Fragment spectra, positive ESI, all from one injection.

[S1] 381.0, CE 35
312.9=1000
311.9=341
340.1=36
Likely inorganic or metal-containing ion. RT = 1636 s

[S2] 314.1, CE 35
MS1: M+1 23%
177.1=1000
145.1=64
Tentatively feruloyltyramine, COc1cc(C=CC(=O)NCCc2ccc(O)cc2)ccc1O or a related isomer (C18H19NO4, [M+H]+). RT = 1678 s.
Possible structures for C18H19NO4 [M+H]+ (probability): feruloyltyramine, COc1cc(C=CC(=O)NCCc2ccc(O)cc2)ccc1O, p=0.13 | COc1ccc(C=CC(=O)NCCc2ccc(O)cc2)cc1O, p=0.07 | other, p=0.80

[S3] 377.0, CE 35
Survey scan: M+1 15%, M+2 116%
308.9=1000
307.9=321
Likely inorganic or metal-containing ion. RT = 1690 s

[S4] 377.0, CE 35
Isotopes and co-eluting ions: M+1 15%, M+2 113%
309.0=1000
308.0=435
Likely inorganic or metal-containing ion. This scan alone may not settle the call. RT = 1771 s

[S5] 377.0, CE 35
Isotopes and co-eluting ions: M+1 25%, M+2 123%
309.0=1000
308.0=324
Likely inorganic or metal-containing ion. This scan alone may not settle the call. RT = 1804 s

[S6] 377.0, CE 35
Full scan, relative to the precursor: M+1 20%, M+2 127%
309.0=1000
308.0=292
Likely inorganic or metal-containing ion. This scan alone may not settle the call. RT = 1846 s

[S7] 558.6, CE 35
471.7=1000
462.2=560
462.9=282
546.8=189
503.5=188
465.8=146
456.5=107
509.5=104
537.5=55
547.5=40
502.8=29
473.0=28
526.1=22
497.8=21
Likely inorganic or metal-containing ion. RT = 1939 s

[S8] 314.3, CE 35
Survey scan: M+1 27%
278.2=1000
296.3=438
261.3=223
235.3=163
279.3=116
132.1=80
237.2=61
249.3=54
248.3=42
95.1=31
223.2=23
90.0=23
Ion formula probably C18H36NO3+. This scan alone may not settle the call. RT = 1985 s

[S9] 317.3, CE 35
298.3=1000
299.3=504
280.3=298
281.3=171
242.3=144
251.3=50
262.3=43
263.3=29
Ion formula probably C18H38NO3+. What was isolated is the M+1 isotope of that ion. RT = 2020 s

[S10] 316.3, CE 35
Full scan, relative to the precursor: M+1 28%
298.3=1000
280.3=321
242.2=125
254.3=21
Ion formula probably C18H38NO3+. This scan alone may not settle the call. RT = 2022 s

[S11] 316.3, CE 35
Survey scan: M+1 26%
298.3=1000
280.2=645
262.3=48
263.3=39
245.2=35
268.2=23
Ion formula probably C18H38NO3+. RT = 2068 s.
Possible structures for C18H37NO3 [M+H]+ (probability): Prosopine, CC(O)CCCCCCCCCCC1CCC(O)C(CO)N1, p=0.10 | other, p=0.90

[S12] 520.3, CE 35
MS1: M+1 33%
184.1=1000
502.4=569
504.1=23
Ion formula probably C26H51NO7P+. This scan alone may not settle the call. RT = 2362 s

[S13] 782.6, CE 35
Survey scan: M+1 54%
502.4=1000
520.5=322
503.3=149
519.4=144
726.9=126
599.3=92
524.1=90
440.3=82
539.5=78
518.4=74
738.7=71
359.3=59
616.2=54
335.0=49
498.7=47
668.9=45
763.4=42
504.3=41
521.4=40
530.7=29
Ion formula probably C44H81NO8P+. RT = 2949 s

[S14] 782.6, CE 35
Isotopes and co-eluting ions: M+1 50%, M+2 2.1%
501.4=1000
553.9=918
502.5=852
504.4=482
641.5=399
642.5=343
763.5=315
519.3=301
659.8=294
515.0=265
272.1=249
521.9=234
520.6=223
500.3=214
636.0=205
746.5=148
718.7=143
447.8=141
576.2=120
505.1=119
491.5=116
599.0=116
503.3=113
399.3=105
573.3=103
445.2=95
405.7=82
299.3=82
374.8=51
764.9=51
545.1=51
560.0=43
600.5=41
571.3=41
Ion formula probably C44H81NO8P+. RT = 3025 s

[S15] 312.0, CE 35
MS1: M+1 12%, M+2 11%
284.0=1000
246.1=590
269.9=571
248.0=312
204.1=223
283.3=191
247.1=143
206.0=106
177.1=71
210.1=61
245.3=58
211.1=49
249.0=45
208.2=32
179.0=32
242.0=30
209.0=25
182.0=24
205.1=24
Likely inorganic or metal-containing ion. This scan alone may not settle the call. RT = 3349 s

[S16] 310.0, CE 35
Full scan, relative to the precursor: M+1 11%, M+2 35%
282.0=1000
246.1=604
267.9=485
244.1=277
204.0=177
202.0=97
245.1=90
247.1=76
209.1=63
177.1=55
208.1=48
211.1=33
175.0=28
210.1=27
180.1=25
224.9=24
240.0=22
Likely inorganic or metal-containing ion. This scan alone may not settle the call. RT = 3386 s

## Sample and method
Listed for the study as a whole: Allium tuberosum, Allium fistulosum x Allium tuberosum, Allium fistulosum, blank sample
MS platform: LTQ-FT (Thermo Fisher Scientific)
Sample metadata: tissue: leaf; cultivar: Nissatonegi; organism: Allium fistulosum
Title: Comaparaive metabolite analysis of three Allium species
